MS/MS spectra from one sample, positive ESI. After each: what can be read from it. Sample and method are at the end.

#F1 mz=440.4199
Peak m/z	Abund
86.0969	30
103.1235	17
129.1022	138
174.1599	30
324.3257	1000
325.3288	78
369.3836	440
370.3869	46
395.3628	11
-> Tentative formulas, best first: C26H54N3O2+ 0.81. The first would be C26H53N3O2 as [M+H]+. Under C26H54N3O2+: fragments: 369.3836 C23H49N2O+, 324.3257 C21H42NO+, 129.1022 C6H13N2O+. Observed at 24.7 min.

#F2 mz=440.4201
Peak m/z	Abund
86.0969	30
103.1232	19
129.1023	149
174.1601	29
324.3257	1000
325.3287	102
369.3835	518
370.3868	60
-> Tentative formulas, best first: C26H54N3O2+ 0.81. The first would be C26H53N3O2 as [M+H]+. Under C26H54N3O2+: peaks explained: 369.3835 C23H49N2O+, 324.3257 C21H42NO+, 129.1023 C6H13N2O+. Observed at 24.7 min.

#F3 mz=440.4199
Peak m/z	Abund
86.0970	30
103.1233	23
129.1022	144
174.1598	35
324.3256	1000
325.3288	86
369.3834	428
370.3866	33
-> Tentative formulas, best first: C26H54N3O2+ 0.81. The first would be C26H53N3O2 as [M+H]+. Under C26H54N3O2+: main product ions: 369.3834 C23H49N2O+, 324.3256 C21H42NO+, 129.1022 C6H13N2O+. Observed at 24.7 min.

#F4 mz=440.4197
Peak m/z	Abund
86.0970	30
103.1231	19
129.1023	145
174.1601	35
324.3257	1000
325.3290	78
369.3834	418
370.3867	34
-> Tentative formulas, best first: C26H54N3O2+ 0.81. The first would be C26H53N3O2 as [M+H]+. Under C26H54N3O2+: fragment formulas: 369.3834 C23H49N2O+, 324.3257 C21H42NO+, 129.1023 C6H13N2O+. Observed at 24.7 min.

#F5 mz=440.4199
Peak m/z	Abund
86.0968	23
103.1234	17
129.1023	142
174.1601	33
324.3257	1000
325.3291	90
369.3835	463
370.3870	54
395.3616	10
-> Tentative formulas, best first: C26H54N3O2+ 0.80. The first would be C26H53N3O2 as [M+H]+. Under C26H54N3O2+: fragment formulas: 369.3835 C23H49N2O+, 324.3257 C21H42NO+, 129.1023 C6H13N2O+. Observed at 24.6 min.

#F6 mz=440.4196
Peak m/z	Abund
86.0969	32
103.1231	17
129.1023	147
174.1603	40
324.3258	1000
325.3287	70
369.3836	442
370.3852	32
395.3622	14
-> Tentative formulas, best first: C26H54N3O2+ 0.81. The first would be C26H53N3O2 as [M+H]+. Under C26H54N3O2+: peaks explained: 369.3836 C23H49N2O+, 324.3258 C21H42NO+, 129.1023 C6H13N2O+. Observed at 24.6 min.

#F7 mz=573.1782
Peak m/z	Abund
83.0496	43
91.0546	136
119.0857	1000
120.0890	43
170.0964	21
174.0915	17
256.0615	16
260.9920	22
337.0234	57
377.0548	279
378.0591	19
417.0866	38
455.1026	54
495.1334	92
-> Low-mass fragments fit 119.0857 C9H11+, 91.0546 C7H7+. Observed at 24.6 min.

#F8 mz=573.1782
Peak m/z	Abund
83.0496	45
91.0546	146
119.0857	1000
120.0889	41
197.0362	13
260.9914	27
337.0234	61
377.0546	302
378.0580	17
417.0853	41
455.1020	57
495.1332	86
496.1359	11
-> Low-mass fragments fit 119.0857 C9H11+, 91.0546 C7H7+. Observed at 24.6 min.

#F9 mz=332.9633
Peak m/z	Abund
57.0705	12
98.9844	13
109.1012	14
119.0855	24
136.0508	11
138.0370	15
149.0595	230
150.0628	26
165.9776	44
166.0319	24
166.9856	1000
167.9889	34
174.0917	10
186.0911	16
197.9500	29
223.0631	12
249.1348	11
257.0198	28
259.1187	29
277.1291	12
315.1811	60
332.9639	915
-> Possibly a dimer of the ion at 166.9856. Tentative formulas, best first: C10H6FN2O6S2+ 0.76. The first would be C10H5FN2O6S2 as [M+H]+. Observed at 24.7 min.

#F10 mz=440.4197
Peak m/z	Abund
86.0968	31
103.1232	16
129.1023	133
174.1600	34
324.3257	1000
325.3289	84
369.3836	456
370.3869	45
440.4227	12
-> Tentative formulas, best first: C26H54N3O2+ 0.81. The first would be C26H53N3O2 as [M+H]+. Under C26H54N3O2+: main product ions: 369.3836 C23H49N2O+, 324.3257 C21H42NO+, 129.1023 C6H13N2O+. Observed at 24.7 min.

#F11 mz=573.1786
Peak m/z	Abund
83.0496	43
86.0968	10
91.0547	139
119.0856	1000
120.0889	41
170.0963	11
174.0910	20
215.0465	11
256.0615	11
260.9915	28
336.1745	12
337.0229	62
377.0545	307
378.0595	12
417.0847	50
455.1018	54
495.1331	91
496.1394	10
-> Low-mass fragments fit 119.0856 C9H11+, 91.0547 C7H7+. Observed at 24.7 min.

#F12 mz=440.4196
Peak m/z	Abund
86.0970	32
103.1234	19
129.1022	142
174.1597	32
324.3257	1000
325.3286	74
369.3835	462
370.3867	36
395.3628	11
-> Tentative formulas, best first: C26H54N3O2+ 0.81. The first would be C26H53N3O2 as [M+H]+. Under C26H54N3O2+: fragment formulas: 369.3835 C23H49N2O+, 324.3257 C21H42NO+, 129.1022 C6H13N2O+. Observed at 24.7 min.

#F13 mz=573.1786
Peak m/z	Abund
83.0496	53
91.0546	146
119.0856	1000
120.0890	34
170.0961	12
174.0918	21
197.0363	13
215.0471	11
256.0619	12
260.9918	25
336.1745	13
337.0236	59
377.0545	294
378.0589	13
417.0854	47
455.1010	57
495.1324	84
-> Low-mass fragments fit 119.0856 C9H11+, 91.0546 C7H7+, 83.0496 C5H7O+. Observed at 24.7 min.

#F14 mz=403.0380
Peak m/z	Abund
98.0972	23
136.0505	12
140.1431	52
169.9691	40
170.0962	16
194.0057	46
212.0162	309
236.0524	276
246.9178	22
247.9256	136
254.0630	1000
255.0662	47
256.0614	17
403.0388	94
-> Low-mass fragments fit 140.1431 C9H18N+. Tentative formulas, best first: C13H17N4O5P2S+ 0.10. Observed at 24.7 min.

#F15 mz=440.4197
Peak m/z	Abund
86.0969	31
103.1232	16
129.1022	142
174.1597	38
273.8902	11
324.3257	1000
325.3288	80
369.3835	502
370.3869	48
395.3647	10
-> Tentative formulas, best first: C26H54N3O2+ 0.80. The first would be C26H53N3O2 as [M+H]+. Under C26H54N3O2+: peaks explained: 369.3835 C23H49N2O+, 324.3257 C21H42NO+, 129.1022 C6H13N2O+. Observed at 24.7 min.

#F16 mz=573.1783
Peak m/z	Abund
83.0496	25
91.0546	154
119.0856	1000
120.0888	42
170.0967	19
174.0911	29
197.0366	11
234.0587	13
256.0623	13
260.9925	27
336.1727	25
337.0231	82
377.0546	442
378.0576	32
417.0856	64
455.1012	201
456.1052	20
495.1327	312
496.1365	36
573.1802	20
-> Mass differences fit C6H6 to 495.1327. Low-mass fragments fit 119.0856 C9H11+, 91.0546 C7H7+. Observed at 24.7 min.

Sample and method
Source given for the study: environmental samples
Method: carboxylic derivatization
Data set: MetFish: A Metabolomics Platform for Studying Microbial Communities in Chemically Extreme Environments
